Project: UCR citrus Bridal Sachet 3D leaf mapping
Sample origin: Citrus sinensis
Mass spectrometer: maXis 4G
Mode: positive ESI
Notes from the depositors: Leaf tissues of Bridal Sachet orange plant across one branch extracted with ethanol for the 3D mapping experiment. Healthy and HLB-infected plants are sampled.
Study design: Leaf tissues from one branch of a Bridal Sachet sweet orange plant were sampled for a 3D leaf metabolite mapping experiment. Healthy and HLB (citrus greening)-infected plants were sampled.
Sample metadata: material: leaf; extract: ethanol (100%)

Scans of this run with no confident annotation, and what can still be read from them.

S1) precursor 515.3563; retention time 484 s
515.359:100[C28H51O8+ precursor] 403.232:88[C20H35O8+] 133.084:26 165.091:23[C10H13O2+] 277.214:23[C18H29O2+] 107.071:21[C4H11O3+] 89.056:15 359.929:15 452.783:12 173.096:12[C12H13O+] 233.187:12[C16H25O+] 431.858:12 116.067:11 177.114:11 178.118:11 191.111:11 195.100:11[C11H15O3+] 209.115:11[C12H17O3+] 253.099:11 285.095:11 381.970:11 80.052:11 221.133:11[C17H17+] 254.141:11 260.203:11 404.231:11 513.249:10 89.028:10
Best ion formula, uncertain: C28H51O8+. A better scan would help confirm this. (p = 0.79).
Possible structures for C28H50O8 [M+H]+ (probability): CC(C)(C)CC(C)(C)c1ccc(OCCOCCOCCOCCOCCOCCOCCO)cc1 (0.21); CCCCCCCCc1ccc(OCCOCCOCCOCCOCCOCCOCCO)cc1 (0.11); CCCCCC(C)(C)c1ccc(OCCOCCOCCOCCOCCOCCOCCO)cc1 (0.07); CCCCCCCCc1ccc(C(O)COCCOCCOCCOCCOCCOCCO)cc1 (0.03); CCCCCCCCc1ccccc1OCCOCCOCCOCCOCCOCCOCCO (0.03); other (0.55)

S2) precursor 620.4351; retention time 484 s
620.433:100[C32H62NO10+ precursor] 603.410:31[C32H59O10+ loss of NH3] 277.216:15[C18H29O2+] 233.189:11[C16H25O+] 604.414:11 89.059:8[C4H9O2+] 133.084:6[C6H13O3+] 147.079:6[C10H11O+] 165.090:5[C10H13O2+] 278.218:5 491.288:4 209.114:3 121.060:3 193.122:3[C12H17O2+] 321.242:3[C20H33O3+] 150.066:3 191.103:2 131.071:2[C6H11O3+] 234.185:2[C15H24NO+] 605.415:2 259.202:2 177.112:2[C8H17O4+] 163.078:2 167.103:2 221.136:2[C10H21O5+] 178.116:2 93.069:1[C7H9+] 259.110:1[C19H15O+]
Tentatively Igepal CA, CC(C)(C)CC(C)(C)c1ccc(OCCOCCOCCOCCOCCOCCOCCOCCOCCO)cc1 (C32H58O10, [M+NH4]+). Likely class: Benzene and substituted derivatives. (p = 0.57).
Possible structures for C32H58O10 [M+NH4]+ (probability): Igepal CA, CC(C)(C)CC(C)(C)c1ccc(OCCOCCOCCOCCOCCOCCOCCOCCOCCO)cc1 (0.57); CCCCCCCCc1ccc(OCCOCCOCCOCCOCCOCCOCCOCCOCCO)cc1 (0.13); other (0.30)

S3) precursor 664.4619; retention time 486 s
664.460:100[C34H66NO11+ precursor] 647.437:24[C34H63O11+ loss of NH3] 133.084:20[C6H13O3+] 277.214:14[C18H29O2+] 648.443:13 89.060:10[C4H9O2+] 234.191:7 233.187:7[C16H25O+] 165.089:5 177.114:4 134.088:3 149.099:3 283.167:3[C19H23O2+] 278.210:3[C17H28NO2+] 150.097:3 259.207:3[C18H27O+] 535.304:3[C26H47O11+] 209.118:3[C12H17O3+] 150.066:2 215.087:2[C17H11+] 121.063:2 87.043:2[C4H7O2+] 321.242:2[C20H33O3+] 131.068:2 193.123:2[C12H17O2+] 649.443:2 661.386:2 123.116:1[C9H15+]
Tentatively Oxtoxynol-10, CC(C)(C)CC(C)(C)c1ccc(OCCOCCOCCOCCOCCOCCOCCOCCOCCOCCO)cc1 (C34H62O11, [M+NH4]+). Likely class: Benzene and substituted derivatives. (p = 0.57).
Possible structures for C34H62O11 [M+NH4]+ (probability): Oxtoxynol-10, CC(C)(C)CC(C)(C)c1ccc(OCCOCCOCCOCCOCCOCCOCCOCCOCCOCCO)cc1 (0.57); CCCCCCCCc1ccc(OCCOCCOCCOCCOCCOCCOCCOCCOCCOCCO)cc1 (0.10); CCCCCC(C)(C)c1ccc(OCCOCCOCCOCCOCCOCCOCCOCCOCCOCCO)cc1 (0.04); other (0.29)

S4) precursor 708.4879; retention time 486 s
708.491:100[C36H70NO12+ precursor] 277.214:22[C18H29O2+] 133.083:17 691.463:14[C36H67O12+ loss of NH3] 89.059:10[C4H9O2+] 692.464:9 233.186:8 177.111:5[C8H17O4+] 147.078:5 234.191:4 199.094:3 221.141:3 165.093:3 207.136:3[C13H19O2+] 660.120:3 693.474:3 331.173:3[C16H27O7+] 148.084:3 579.335:2[C28H51O12+] 303.226:2 87.043:2[C4H7O2+] 137.133:2[C10H17+] 121.061:2 243.128:2 247.201:2 321.238:2 376.201:2 212.899:2
Best ion formula, uncertain: C36H70NO12+. (p = 0.59).
Possible structures for C36H66O12 [M+NH4]+ (probability): CCCCCCCCc1ccc(OCCOCCOCCOCCOCCOCCOCCOCCOCCOCCOCCO)cc1 (0.07); Octoxynol-11, CC(C)(C)CC(C)(C)c1ccc(OCCOCCOCCOCCOCCOCCOCCOCCOCCOCCOCCO)cc1 (0.07); other (0.86)

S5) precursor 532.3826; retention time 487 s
532.382:100[C28H54NO8+ precursor] 515.358:71[C28H51O8+ loss of NH3] 403.229:23[C20H35O8+ from *c1ccc(OCCOCCOCCOCCOCCOCCOCCO)cc1] 516.359:19 277.212:15 89.059:14 133.085:14 121.064:13[C8H9O+] 233.190:11[C16H25O+ from *CCOc1ccc(C(C)(C)CC(C)(C)C)cc1] 177.110:11 165.088:7 517.360:5 221.131:4[C17H17+] 321.237:4 149.095:4[C10H13O+] 234.188:4 278.222:4 199.093:3 210.117:3 309.185:3 147.083:3 177.090:3 322.245:2 211.127:2 404.243:2 359.198:2 461.079:2 515.055:2
Likely CC(C)(C)CC(C)(C)c1ccc(OCCOCCOCCOCCOCCOCCOCCO)cc1 (C28H50O8, [M+NH4]+). Likely class: Benzene and substituted derivatives. (p = 0.75).
Possible structures for C28H50O8 [M+NH4]+ (probability): CC(C)(C)CC(C)(C)c1ccc(OCCOCCOCCOCCOCCOCCOCCO)cc1 (0.75); CCCCCC(C)(C)c1ccc(OCCOCCOCCOCCOCCOCCOCCO)cc1 (0.04); other (0.21)

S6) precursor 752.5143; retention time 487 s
752.515:100[C38H74NO13+ precursor] 233.187:21[C16H25O+] 277.213:15[C18H29O2+] 89.057:10 735.491:9[C38H71O13+ loss of NH3] 121.064:8[C8H9O+] 177.112:8[C8H17O4+] 133.084:8 736.486:7[C37H70NO13+ loss of CH4] 122.067:5 419.213:4[C16H35O12+] 149.097:4[C10H13O+] 685.370:3 173.971:3 149.135:3 150.066:3 147.081:3[C10H11O+] 416.279:3 135.115:2[C10H15+] 131.069:2[C6H11O3+] 165.091:2[C10H13O2+] 523.264:2 218.071:2 524.290:2 148.082:2 278.224:2 334.160:2[C25H20N+] 87.040:2
Best ion formula, uncertain: C38H74NO13+. (p = 0.89)

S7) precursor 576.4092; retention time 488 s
576.408:100[C30H58NO9+ precursor] 559.384:47[C30H55O9+ loss of NH3] 233.186:15 560.384:13 277.213:12[C18H29O2+ from *CCOCCOc1ccc(C(C)(C)CC(C)(C)C)cc1] 447.260:8[C22H39O9+ from *c1ccc(OCCOCCOCCOCCOCCOCCOCCOCCO)cc1] 133.084:7[C6H13O3+ from *CCOCCOCCO] 89.061:5[C4H9O2+ from *CCOCCO] 177.111:4[C8H17O4+ from *CCOCCOCCOCCO] 121.062:3 321.242:3 147.079:3[C10H11O+] 221.142:3 150.072:3 149.092:2 234.194:2 131.068:2[C6H11O3+] 165.085:2 297.164:2 561.360:2 303.232:1 278.219:1 516.354:1 89.040:1 349.179:1 559.474:1 448.266:1 515.346:1
Likely Anapoe-X-114, CC(C)(C)CC(C)(C)c1ccc(OCCOCCOCCOCCOCCOCCOCCOCCO)cc1 (C30H54O9, [M+NH4]+). Likely class: Benzene and substituted derivatives. (p = 0.73).
Possible structures for C30H54O9 [M+NH4]+ (probability): Anapoe-X-114, CC(C)(C)CC(C)(C)c1ccc(OCCOCCOCCOCCOCCOCCOCCOCCO)cc1 (0.73); CCCCCCCCc1ccc(OCCOCCOCCOCCOCCOCCOCCOCCO)cc1 (0.04); other (0.23)

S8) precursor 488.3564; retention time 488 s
471.329:100[C26H47O7+ loss of NH3] 488.358:51[C26H50NO7+ precursor] 359.201:45 277.215:20 133.083:14 472.338:14 89.060:14 233.191:10[C16H25O+ from *CCOc1ccc(C(C)(C)CC(C)(C)C)cc1] 360.209:9 165.086:9 121.064:7[C8H9O+] 278.219:6 271.155:6[C14H23O5+] 453.768:5 177.114:4 107.085:3 199.128:3 253.145:3 277.296:3 473.329:3 209.068:3 412.159:3 472.277:3 368.982:3 390.906:3 327.121:3 87.040:3 151.093:3
Likely CC(C)(C)CC(C)(C)c1ccc(OCCOCCOCCOCCOCCOCCO)cc1 (C26H46O7, [M+NH4]+). Likely class: Benzene and substituted derivatives. (p = 0.75).
Possible structures for C26H46O7 [M+NH4]+ (probability): CC(C)(C)CC(C)(C)c1ccc(OCCOCCOCCOCCOCCOCCO)cc1 (0.75); other (0.25)

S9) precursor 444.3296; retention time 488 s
427.304:100[C24H43O6+ loss of NH3] 315.180:58[C16H27O6+ from *c1ccc(OCCOCCOCCOCCOCCO)cc1] 444.333:58[C24H46NO6+ precursor] 428.303:25 133.081:13 165.090:12[C10H13O2+] 147.074:10 429.314:8 233.181:7 277.214:7 221.152:6[C14H21O2+] 321.238:6 427.257:6 316.176:6[C15H26NO6+] 251.077:5 210.117:5 90.068:5 177.107:5 209.115:4[C12H17O3+] 278.243:4 279.216:4[C14H31O5+] 113.134:4 286.859:4 425.687:4 149.092:4 192.918:4 185.031:4 278.209:4
Likely CC(C)(C)CC(C)(C)c1ccc(OCCOCCOCCOCCOCCO)cc1 (C24H42O6, [M+NH4]+). Likely class: Benzene and substituted derivatives. A better scan would help confirm this. (p = 0.73).
Possible structures for C24H42O6 [M+NH4]+ (probability): CC(C)(C)CC(C)(C)c1ccc(OCCOCCOCCOCCOCCO)cc1 (0.73); other (0.27)

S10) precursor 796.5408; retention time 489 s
796.542:100[C40H78NO14+ precursor] 277.217:19[C18H29O2+] 121.063:12 779.515:11[C40H75O14+ loss of NH3] 233.185:11 89.059:8[C4H9O2+] 147.074:7 87.043:7[C4H7O2+] 780.518:7 188.067:6 391.184:6 133.086:5[C6H13O3+] 794.980:5 479.249:4[C22H39O11+] 259.206:4[C18H27O+] 567.289:4 583.325:4[C27H51O13+] 177.113:4[C8H17O4+] 232.083:4[C9H14NO6+] 178.136:3 670.158:3 359.100:3 163.111:3[C11H15O+] 331.168:3[C23H23O2+] 685.126:3 159.116:3[C12H15+] 653.772:3 95.084:3
Best ion formula, uncertain: C40H78NO14+. (p = 0.51).
Possible structures for C40H74O14 [M+NH4]+ (probability): Triton X-100.13, CC(C)(C)CC(C)(C)c1ccc(OCCOCCOCCOCCOCCOCCOCCOCCOCCOCCOCCOCCOCCO)cc1 (0.14); CCCCCCCCc1ccc(OCCOCCOCCOCCOCCOCCOCCOCCOCCOCCOCCOCCOCCO)cc1 (0.07); other (0.79)

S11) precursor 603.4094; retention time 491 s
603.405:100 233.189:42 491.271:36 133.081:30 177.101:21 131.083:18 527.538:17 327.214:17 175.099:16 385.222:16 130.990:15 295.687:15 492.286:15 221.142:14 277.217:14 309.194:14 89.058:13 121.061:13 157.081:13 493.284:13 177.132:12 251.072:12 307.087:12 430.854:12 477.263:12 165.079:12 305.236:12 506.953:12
Best ion formula, uncertain: C32H59O10+. A better scan would help confirm this. Some main peaks are unassigned, so the spectrum may be mixed.

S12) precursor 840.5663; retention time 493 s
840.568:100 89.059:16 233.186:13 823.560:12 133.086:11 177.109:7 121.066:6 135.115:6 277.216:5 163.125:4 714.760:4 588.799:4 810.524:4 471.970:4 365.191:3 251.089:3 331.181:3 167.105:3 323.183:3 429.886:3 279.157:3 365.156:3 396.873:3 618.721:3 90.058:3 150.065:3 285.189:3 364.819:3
Best ion formula, uncertain: C42H82NO15+. The call may need more than this one scan.

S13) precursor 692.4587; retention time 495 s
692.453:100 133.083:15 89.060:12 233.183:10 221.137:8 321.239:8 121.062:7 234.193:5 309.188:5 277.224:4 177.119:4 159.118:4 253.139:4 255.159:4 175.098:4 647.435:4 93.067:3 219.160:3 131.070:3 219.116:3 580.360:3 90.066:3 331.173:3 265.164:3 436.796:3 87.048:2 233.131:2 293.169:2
Best ion formula, uncertain: C36H67O12+. What was isolated is the M+1 isotope of that ion.

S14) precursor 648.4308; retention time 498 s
648.431:100[C33H62NO11+ precursor] 277.216:26[C18H29O2+] 133.084:21[C6H13O3+] 89.059:17[C4H9O2+] 233.194:13 177.112:12[C8H17O4+] 221.136:11[C10H21O5+] 403.227:11 147.076:10 265.164:10[C12H25O6+] 535.309:10[C26H47O11+] 131.036:10 646.406:9 259.200:9 318.909:9 165.111:8[C7H17O4+] 113.131:8[C8H17+] 134.088:8 610.828:7 536.310:7 321.241:6[C20H33O3+] 353.211:6[C23H29O3+] 326.031:6 629.084:6 131.058:6 559.389:6 275.237:5[C19H31O+] 409.292:5[C24H41O5+]
Best ion formula, uncertain: C33H62NO11+. (p = 0.56).
Possible structures for C33H61NO11 [M+H]+ (probability): CCCCCCCCCCCCCCCCOCCOCCOCCOCCOCCOCCOC(=O)ON1C(=O)CCC1=O (0.08); CCCCCCCOCCOCCOCCOCCOCCOCCOCCOCCOCCOCCOc1ccc(N)cc1 (0.04); other (0.88)

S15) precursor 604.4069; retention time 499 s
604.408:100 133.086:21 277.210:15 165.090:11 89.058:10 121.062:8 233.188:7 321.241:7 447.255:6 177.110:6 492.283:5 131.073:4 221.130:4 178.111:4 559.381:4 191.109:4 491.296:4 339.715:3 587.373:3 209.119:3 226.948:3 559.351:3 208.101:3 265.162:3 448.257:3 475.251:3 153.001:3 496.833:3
Best ion formula, uncertain: C28H62NO10S+. The call may need more than this one scan.
